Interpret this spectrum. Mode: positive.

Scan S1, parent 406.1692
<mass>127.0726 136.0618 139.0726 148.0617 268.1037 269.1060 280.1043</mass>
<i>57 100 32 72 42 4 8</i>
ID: Small ions: 148.0617 C6H6N5+, 136.0618 C5H6N5+. Possible markers: 136.0618 (protonated adenine). Retention time: 39 s.

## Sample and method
Organism or sample type: Alternaria
Instrument: Q Exactive
Sample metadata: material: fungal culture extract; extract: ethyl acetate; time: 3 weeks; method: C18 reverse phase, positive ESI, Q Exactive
Dataset: Chemical and Genetic Fungal Diversity
Tags: LCMS, ALTERNARIA
